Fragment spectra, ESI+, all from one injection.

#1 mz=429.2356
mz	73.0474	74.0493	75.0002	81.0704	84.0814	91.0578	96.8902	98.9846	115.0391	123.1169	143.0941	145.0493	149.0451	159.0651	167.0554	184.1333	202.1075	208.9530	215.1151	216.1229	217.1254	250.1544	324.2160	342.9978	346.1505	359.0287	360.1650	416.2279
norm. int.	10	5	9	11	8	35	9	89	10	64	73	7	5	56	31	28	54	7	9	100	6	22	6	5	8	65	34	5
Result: Low-mass fragments fit 149.0451 C5H9O5+, 123.1169 C9H15+, 115.0391 C5H7O3+, 84.0814 C5H10N+, 81.0704 C6H9+. No formula scored well. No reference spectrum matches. Retention time: 387 s.

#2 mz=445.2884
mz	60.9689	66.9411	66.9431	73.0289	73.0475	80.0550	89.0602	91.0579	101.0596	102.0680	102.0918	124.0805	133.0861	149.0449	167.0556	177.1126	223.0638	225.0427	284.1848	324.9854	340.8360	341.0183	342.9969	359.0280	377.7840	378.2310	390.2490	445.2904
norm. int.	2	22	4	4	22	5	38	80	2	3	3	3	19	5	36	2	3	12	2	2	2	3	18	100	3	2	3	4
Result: Reads as siloxane background ion. (p = 0.95). Retention time: 393 s.

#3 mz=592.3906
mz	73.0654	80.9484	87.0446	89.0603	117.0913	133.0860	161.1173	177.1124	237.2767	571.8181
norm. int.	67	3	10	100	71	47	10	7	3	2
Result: [M+NH4]+ of C26H54O13; best candidate, uncertain: CCOCCOCCOCCOCCOCCOCCOCCOCCOCCOCCOCCOCCO. Likely class: Organooxygen compounds. (p = 0.62). Retention time: 399 s.
Ranked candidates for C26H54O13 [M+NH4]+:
62% CCOCCOCCOCCOCCOCCOCCOCCOCCOCCOCCOCCOCCO
38% not listed

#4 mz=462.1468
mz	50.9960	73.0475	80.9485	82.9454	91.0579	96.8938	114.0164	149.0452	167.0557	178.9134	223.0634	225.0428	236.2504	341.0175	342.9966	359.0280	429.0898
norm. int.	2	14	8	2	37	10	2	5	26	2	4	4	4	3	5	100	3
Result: Reads as siloxane background ion. (p = 0.95). Retention time: 402 s.

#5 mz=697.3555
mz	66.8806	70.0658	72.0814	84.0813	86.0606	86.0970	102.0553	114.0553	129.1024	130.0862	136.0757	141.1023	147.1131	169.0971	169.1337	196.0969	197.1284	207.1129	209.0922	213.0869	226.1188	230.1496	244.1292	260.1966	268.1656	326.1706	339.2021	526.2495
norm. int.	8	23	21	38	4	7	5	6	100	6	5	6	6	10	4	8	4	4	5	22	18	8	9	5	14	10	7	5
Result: Low-mass fragments fit 129.1024 C6H13N2O+, 86.0970 C5H12N+, 84.0813 C5H10N+, 72.0814 C4H10N+, 70.0658 C4H8N+. Possible markers: 84.0813 (lysine or pipecolate immonium), 70.0658 (proline immonium). No formula scored well. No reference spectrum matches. Retention time: 403 s.

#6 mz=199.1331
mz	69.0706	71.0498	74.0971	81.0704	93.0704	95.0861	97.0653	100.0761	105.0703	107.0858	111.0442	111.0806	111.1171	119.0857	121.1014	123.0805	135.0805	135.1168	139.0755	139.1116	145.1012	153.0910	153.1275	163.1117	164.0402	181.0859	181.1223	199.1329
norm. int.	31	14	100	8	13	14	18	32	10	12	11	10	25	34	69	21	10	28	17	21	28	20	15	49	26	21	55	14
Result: Precursor loses H2O to 181.1223, 2 H2O to 163.1117, 3 H2O to 145.1012, CH2O2 + H2O to 135.1168. Likely formula C11H18O3 ([M+H]+, ion C11H19O3+). (p = 0.76). Retention time: 406 s.

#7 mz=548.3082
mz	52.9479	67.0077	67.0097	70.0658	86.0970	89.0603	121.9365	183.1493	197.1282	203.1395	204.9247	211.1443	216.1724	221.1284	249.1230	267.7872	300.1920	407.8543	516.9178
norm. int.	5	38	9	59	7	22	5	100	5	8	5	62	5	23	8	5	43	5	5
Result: Low-mass fragments fit 89.0603 C4H9O2+, 86.0970 C5H12N+, 70.0658 C4H8N+. Possible markers: 89.0603 (polyethylene glycol unit), 70.0658 (proline immonium). No formula scored well. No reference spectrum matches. Retention time: 406 s.

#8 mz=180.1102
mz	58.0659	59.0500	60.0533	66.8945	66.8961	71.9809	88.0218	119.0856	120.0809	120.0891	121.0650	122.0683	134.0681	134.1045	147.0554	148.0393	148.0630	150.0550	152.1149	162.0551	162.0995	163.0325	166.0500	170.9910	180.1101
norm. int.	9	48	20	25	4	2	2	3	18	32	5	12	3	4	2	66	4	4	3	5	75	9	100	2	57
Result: Precursor loses H2O to 162.0995, C2H4O2 to 120.0891. No formula scored well. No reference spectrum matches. Retention time: 413 s.

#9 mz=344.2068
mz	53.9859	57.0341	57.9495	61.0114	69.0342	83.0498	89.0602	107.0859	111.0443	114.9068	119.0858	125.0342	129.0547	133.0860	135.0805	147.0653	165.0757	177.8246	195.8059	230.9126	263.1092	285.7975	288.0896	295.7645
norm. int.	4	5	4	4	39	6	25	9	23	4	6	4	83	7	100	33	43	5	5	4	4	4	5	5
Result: Ion formula probably C17H30NO6+. (p = 0.64). Retention time: 416 s.

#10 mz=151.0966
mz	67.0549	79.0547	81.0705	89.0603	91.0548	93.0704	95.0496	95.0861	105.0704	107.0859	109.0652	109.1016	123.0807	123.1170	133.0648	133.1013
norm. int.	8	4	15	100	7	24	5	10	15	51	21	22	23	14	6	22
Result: Fragments: 89.0603 C4H9O2+, 67.0549 C5H7+. Composition C6H15O4+; not identified further. May be an in-source fragment. Much of the strong signal is not assigned to this ion. Retention time: 422 s.

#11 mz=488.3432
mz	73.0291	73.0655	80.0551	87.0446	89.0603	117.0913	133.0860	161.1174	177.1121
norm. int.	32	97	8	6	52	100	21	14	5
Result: Low-mass fragments fit 133.0860 C6H13O3+, 117.0913 C6H13O2+, 89.0603 C4H9O2+, 73.0655 C4H9O+, 73.0291 C3H5O2+. Possible markers: 133.0860 (polyethylene glycol unit), 89.0603 (polyethylene glycol unit). No formula scored well. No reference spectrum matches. Retention time: 435 s.

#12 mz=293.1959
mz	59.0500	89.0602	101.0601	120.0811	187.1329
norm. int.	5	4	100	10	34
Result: Low-mass fragments fit 101.0601 C5H9O2+. Formula candidates: C14H29O6+ (67% of fragment height). The first would be C14H28O6 as [M+H]+. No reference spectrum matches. Retention time: 442 s.

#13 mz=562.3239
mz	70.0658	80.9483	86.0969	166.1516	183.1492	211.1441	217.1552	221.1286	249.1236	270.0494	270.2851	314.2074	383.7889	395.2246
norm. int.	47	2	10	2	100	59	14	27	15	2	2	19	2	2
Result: Peaks explained: 221.1286 C12H17N2O2+, 211.1441 C11H19N2O2+, 183.1492 C10H19N2O+, 70.0658 C4H8N+. Ion formula probably C28H44N5O7+. (p = 0.65). Retention time: 445 s.
Ranked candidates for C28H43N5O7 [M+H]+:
13% CC(C)CC(NC(=O)C1CCCN1C(=O)C(NC(=O)C(C)N)C(C)C)C(=O)NC(Cc1ccc(O)cc1)C(=O)O
5% CCC(C)C(NC(=O)C1CCCN1C(=O)C(NC(=O)C(C)N)C(C)C)C(=O)NC(Cc1ccc(O)cc1)C(=O)O
3% CC(C)CC(NC(=O)C(CC(C)C)NC(=O)C1CCCN1)C(=O)NCC(=O)NC(Cc1ccc(O)cc1)C(=O)O (in silico)
79% not listed

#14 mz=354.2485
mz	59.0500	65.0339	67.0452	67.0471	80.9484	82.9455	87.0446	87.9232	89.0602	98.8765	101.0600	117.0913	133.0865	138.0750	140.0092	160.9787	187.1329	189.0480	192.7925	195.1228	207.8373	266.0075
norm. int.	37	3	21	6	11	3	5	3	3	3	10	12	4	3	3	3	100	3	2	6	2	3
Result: Ion formula probably C16H36NO7+. (p = 0.70). Retention time: 449 s.

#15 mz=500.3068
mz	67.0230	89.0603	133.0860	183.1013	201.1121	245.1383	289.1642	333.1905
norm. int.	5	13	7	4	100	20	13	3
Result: Likely formula C22H42O11 ([M+NH4]+, ion C22H46NO11+). (p = 0.88). Retention time: 451 s.

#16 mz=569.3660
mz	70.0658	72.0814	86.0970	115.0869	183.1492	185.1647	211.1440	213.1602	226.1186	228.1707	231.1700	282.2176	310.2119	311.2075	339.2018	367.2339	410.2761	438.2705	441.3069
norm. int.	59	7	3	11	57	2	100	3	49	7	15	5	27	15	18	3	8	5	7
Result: Likely formula C27H48N6O7 ([M+H]+, ion C27H49N6O7+). (p = 0.71). Retention time: 452 s.
Ranked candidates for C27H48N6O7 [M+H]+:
10% CC(C)CC(NC(=O)CNC(=O)C(CC(C)C)NC(=O)C1CCCN1)C(=O)NC(CC(C)C)C(=O)NCC(=O)O
4% CCC(C)C(NC(=O)C(C)NC(=O)C(NC(=O)C1CCCN1)C(C)CC)C(=O)NC(C(=O)NCC(=O)O)C(C)C
4% CCC(C)C(NC(=O)C(NC(=O)C(CC(C)C)NC(=O)C1CCCN1C(=O)C(N)CCC(N)=O)C(C)C)C(=O)O (in silico)
82% not listed

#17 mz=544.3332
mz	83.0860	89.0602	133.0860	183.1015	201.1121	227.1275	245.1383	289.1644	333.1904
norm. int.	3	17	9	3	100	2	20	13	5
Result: [M+NH4]+ of C24H46O12; best candidate, uncertain: O=C(CCCCCCC(=O)OCCOCCOCCOCCO)OCCOCCOCCOCCO. Likely class: Fatty Acyls. (p = 0.62). Retention time: 455 s.
Ranked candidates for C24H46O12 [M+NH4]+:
62% O=C(CCCCCCC(=O)OCCOCCOCCOCCO)OCCOCCOCCOCCO
38% not listed

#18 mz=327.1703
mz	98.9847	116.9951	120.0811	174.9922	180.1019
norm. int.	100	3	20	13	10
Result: Ion formula probably C19H23N2O3+. Much of the strong signal is not assigned to this ion. Retention time: 455 s.

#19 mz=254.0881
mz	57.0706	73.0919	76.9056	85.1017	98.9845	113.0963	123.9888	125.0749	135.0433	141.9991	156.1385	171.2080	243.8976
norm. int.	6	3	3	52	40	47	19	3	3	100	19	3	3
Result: Assigned ions: 156.1385 C9H18NO+, 141.9991 C2H8NO2S2+, 123.9888 C2H6NOS2+, 113.0963 C7H13O+, 85.1017 C6H13+, 57.0706 C4H9+. Ion formula probably C9H20NO3S2+. (p = 0.74). Retention time: 461 s.

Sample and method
Source given for the study: Bathymodiolus antarcticus|1684310
Mass spectrometer: Q Exactive
Study design: Spatial metabolomics of deep-sea mussel gill tissue hosting intracellular symbiotic bacteria. The UPLC-MS/MS assay profiles gill filament extracts from several Bathymodiolus and related mussel species, alongside blanks.
Preparation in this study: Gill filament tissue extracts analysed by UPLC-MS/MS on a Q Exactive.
Run details: material: gill filament
Dataset: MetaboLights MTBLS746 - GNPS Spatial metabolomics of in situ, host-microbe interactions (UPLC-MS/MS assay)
